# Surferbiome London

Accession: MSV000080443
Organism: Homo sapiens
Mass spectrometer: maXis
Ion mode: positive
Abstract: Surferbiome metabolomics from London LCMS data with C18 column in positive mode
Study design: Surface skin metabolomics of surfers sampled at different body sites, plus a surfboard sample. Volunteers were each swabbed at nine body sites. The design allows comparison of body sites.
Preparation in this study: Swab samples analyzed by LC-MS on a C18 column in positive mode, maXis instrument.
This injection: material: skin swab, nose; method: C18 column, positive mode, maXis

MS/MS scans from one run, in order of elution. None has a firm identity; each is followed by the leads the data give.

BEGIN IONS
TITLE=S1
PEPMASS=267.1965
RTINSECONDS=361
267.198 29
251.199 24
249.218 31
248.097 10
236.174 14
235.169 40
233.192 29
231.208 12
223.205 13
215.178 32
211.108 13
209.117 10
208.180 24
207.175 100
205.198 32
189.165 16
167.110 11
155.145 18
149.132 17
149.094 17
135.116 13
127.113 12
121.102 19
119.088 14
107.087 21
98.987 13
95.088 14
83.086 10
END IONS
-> Ion formula probably C16H27O3+.

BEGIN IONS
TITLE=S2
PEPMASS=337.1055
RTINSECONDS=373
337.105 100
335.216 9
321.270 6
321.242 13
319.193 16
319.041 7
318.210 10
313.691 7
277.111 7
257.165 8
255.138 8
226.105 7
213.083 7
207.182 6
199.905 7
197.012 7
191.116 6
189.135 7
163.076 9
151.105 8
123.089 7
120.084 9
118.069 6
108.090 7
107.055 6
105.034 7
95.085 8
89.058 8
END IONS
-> The ion is C18H18NaO5+. Another ion of the same compound would help confirm this.

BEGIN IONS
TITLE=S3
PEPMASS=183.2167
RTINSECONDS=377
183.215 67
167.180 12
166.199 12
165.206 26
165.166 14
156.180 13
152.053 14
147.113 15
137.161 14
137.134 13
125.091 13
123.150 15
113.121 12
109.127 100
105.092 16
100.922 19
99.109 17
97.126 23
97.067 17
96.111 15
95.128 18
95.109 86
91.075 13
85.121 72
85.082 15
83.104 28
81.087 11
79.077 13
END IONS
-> Neutral losses: H2O to 165.206.

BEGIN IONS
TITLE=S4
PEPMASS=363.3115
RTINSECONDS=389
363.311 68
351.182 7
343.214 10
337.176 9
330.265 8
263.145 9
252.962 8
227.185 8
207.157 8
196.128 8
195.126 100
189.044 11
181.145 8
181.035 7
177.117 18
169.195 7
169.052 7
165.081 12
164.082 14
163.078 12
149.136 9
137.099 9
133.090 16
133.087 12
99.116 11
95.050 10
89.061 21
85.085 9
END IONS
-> Ion formula probably C20H43O5+. Much of the strong signal is not assigned to this ion.

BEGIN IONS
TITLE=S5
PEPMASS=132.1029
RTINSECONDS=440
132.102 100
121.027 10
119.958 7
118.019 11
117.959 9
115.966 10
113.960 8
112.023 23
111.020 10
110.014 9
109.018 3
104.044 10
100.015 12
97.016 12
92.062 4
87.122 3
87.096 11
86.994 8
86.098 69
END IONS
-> The ion is C6H14NO2+. A better scan would help confirm this.

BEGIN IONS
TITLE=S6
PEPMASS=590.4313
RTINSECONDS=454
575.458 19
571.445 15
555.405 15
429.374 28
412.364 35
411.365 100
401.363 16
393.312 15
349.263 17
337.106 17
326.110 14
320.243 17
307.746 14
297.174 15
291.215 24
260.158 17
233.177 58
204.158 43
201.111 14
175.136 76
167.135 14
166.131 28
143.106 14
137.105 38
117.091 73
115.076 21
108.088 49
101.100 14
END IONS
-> By mass alone: 117.091 C6H13O2+.

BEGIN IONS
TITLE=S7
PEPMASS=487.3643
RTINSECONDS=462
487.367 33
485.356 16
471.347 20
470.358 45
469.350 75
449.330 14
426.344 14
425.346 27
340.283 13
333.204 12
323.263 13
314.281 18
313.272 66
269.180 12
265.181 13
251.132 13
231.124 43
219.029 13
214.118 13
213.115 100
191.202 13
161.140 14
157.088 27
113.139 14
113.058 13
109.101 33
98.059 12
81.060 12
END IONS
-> Neutral losses: H2O to 469.350. By mass alone: 109.101 C8H13+.

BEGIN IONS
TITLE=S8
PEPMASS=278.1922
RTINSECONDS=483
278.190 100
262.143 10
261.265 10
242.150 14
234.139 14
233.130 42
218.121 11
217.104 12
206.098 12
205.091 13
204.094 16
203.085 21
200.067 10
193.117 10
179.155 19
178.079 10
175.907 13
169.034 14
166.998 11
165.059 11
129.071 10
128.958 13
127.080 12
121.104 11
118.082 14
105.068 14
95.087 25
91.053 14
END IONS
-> Ion formula probably C20H24N+. A better scan would help confirm this.
